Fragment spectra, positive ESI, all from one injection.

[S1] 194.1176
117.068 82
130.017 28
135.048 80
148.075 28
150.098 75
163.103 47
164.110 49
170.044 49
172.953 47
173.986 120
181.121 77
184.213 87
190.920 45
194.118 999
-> Best ion formula, uncertain: C11H16NO2+. This scan alone may not settle the call. Observed at 70 s.

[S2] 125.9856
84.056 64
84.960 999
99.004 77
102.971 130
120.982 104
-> Reads as calcium adduct ion (CaC3H4NO2+). Observed at 62 s.

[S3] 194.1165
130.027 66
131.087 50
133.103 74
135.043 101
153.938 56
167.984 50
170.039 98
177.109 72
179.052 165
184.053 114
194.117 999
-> Best ion formula, uncertain: C11H16NO2+. This scan alone may not settle the call. Observed at 68 s.

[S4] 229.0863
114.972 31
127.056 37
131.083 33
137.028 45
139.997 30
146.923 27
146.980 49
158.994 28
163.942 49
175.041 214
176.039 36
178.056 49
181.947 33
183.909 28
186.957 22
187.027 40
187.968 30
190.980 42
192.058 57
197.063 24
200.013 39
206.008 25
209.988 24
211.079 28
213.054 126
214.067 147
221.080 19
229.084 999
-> Best ion formula, uncertain: C14H13O3+. Observed at 66 s.

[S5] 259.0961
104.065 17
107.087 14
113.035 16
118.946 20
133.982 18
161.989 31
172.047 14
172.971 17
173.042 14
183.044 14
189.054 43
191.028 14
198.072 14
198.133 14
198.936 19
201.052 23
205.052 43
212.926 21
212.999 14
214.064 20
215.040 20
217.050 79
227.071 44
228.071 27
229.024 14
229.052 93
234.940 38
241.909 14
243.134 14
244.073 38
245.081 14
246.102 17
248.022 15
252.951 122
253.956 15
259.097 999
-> Best ion formula, uncertain: C15H15O4+. Observed at 55 s.

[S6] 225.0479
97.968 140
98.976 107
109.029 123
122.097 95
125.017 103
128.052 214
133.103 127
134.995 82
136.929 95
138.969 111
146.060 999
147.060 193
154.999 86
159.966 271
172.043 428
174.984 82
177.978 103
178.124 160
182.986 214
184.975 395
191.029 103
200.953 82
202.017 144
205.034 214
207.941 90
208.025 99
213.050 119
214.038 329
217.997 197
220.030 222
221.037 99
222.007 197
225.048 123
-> No formula scored well. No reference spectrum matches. Observed at 73 s.

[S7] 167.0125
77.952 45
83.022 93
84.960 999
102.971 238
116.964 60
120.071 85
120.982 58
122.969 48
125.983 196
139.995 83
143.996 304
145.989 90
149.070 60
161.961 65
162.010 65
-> Reads as inorganic or metal-containing ion. Observed at 62 s.

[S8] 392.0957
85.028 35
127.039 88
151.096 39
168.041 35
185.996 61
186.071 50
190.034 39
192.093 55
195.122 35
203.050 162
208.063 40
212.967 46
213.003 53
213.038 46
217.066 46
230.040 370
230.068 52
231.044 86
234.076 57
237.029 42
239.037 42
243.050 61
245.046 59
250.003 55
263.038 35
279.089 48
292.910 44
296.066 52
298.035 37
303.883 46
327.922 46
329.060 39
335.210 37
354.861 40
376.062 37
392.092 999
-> C16H19NNaO9+; most likely C16H19NO9 as [M+Na]+. No structure assigned. This scan alone may not settle the call. Observed at 68 s.
Structure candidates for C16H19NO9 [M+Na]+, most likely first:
- 15% O=C(O)CC1(OC2OC(CO)C(O)C(O)C2O)C(=O)Nc2ccccc21
- 85% not listed
Peaks:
- 85.028 = C4H5O2+
- 127.039 = C6H7O3+
- 151.096 = C6H15O4+
- 168.041 = C9H7NNaO+
- 190.034 = C6H8NO6+
- 213.003 = C8H5O7+ loss of C8H14NNaO2
- 217.066 = C7H14NaO6+ loss of C9H5NO3
- 234.076 = C12H12NO4+ loss of C4H7NaO5
- 243.050 = C10H11O7+ loss of C6H8NNaO2
- 245.046 = C13H9O5+ loss of C3H10NNaO4
- 329.060 = C15H14NaO7+ loss of CH5NO2
- 376.062 = C15H15NNaO9+ loss of CH4
- 392.092 = C16H19NNaO9+ precursor

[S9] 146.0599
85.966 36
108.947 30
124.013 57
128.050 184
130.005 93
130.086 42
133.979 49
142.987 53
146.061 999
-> Best ion formula, uncertain: C9H8NO+. Observed at 70 s.

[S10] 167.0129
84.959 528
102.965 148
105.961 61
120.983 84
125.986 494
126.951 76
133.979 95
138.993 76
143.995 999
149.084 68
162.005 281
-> Reads as inorganic or metal-containing ion. Observed at 63 s.

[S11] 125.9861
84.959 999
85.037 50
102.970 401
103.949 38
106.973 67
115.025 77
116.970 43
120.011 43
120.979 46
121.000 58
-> Reads as inorganic or metal-containing ion. Observed at 61 s.

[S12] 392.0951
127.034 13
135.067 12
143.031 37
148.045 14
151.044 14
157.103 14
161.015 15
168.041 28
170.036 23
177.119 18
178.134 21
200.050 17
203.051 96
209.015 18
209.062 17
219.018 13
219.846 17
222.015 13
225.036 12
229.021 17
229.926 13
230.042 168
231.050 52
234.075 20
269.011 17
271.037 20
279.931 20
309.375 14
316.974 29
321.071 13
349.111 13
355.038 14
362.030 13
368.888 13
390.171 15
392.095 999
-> C16H19NNaO9+; most likely C16H19NO9 as [M+Na]+. No structure assigned. This scan alone may not settle the call. Observed at 71 s.
Structure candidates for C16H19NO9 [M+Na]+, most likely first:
- 15% O=C(O)CC1(OC2OC(CO)C(O)C(O)C2O)C(=O)Nc2ccccc21
- 85% not listed
Peaks:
- 143.031 = C4H8NaO4+
- 168.041 = C9H7NNaO+
- 203.051 = C6H12NaO6+ loss of C10H7NO3
- 225.036 = C8H10NaO6+ loss of C8H9NO3
- 230.042 = C10H9NNaO4+ loss of C6H10O5
- 231.050 = C9H11O7+ loss of C7H8NNaO2
- 392.095 = C16H19NNaO9+ precursor

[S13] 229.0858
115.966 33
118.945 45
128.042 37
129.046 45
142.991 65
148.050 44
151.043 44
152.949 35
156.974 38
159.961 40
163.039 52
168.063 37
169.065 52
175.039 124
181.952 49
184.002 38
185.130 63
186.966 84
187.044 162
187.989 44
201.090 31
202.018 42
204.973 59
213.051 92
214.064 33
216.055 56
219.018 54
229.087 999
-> Best ion formula, uncertain: C14H13O3+. Observed at 65 s.

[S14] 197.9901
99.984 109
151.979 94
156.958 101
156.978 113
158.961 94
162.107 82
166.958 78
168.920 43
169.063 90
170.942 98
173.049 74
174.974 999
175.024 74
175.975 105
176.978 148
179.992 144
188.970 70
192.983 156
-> Reads as inorganic or metal-containing ion. This scan alone may not settle the call. Observed at 61 s.

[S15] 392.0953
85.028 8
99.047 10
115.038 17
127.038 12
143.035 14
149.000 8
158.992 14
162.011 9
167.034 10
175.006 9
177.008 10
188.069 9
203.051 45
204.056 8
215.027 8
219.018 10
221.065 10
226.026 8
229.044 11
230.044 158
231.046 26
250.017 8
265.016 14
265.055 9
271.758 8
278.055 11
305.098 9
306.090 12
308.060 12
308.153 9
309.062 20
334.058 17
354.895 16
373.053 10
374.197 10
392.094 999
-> C16H19NNaO9+; most likely C16H19NO9 as [M+Na]+. No structure assigned. This scan alone may not settle the call. Observed at 72 s.
Structure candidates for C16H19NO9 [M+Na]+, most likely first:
- 13% O=C(O)CC1(OC2OC(CO)C(O)C(O)C2O)C(=O)Nc2ccccc21
- 87% not listed
Peaks:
- 85.028 = C4H5O2+
- 115.038 = C5H7O3+
- 127.038 = C6H7O3+
- 143.035 = C6H7O4+
- 158.992 = C5H3O6+
- 167.034 = C8H7O4+
- 203.051 = C6H12NaO6+ loss of C10H7NO3
- 221.065 = C8H13O7+ loss of C8H6NNaO2
- 265.055 = C9H13O9+ loss of C7H6NNa
- 305.098 = C14H18NaO6+ loss of C2HNO3
- 309.062 = C14H13O8+ loss of C2H6NNaO
- 392.094 = C16H19NNaO9+ precursor

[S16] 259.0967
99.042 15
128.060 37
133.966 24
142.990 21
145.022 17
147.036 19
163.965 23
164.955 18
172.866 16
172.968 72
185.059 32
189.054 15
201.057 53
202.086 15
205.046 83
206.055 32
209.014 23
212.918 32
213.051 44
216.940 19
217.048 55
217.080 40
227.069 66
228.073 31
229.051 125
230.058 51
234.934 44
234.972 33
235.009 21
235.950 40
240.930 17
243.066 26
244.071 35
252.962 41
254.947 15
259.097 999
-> The ion is C15H15O4+. Observed at 56 s.

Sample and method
Species: Citrus sinensis
MS platform: maXis 4G
Preparation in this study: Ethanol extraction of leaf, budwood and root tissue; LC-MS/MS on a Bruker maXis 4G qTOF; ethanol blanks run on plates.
This injection: strain: Hamlin scion; setting: orchard grove; material: Roots; health: Survivor; disease rating: 1; extract: ethanol; genotype: rootstock Swingle
Title: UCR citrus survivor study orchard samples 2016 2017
